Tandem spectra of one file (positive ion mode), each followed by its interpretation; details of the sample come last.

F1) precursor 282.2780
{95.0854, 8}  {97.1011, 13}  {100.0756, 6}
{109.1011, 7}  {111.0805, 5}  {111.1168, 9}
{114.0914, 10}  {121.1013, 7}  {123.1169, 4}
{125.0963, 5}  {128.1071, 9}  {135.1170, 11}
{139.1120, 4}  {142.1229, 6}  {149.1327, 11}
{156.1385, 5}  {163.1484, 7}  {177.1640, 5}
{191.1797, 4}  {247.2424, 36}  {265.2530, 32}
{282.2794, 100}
A weak lead: FA 18:1 amide, C18H35NO, [M+H]+. (p = 0.61). Eluted at 74.9 min.

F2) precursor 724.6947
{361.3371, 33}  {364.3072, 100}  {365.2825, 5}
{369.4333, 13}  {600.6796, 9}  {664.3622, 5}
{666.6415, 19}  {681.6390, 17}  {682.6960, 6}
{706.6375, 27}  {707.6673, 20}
Ion formula probably C49H90NO2+. Much of the strong signal is not assigned to this ion. Eluted at 75.0 min.

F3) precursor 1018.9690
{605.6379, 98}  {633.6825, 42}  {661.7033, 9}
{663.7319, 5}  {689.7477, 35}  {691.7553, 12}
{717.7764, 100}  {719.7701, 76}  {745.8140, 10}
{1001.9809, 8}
Ion formula probably C65H128NO6+. This scan alone may not settle the call. Eluted at 74.8 min.

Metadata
Sample origin: Homo sapiens
Mass spectrometer: LTQ Orbitrap Velos
Time: 7 hours
Method: lipidomics, positive mode
Material: Calu-3 2B4 cells
Treatment: mock infection
Study: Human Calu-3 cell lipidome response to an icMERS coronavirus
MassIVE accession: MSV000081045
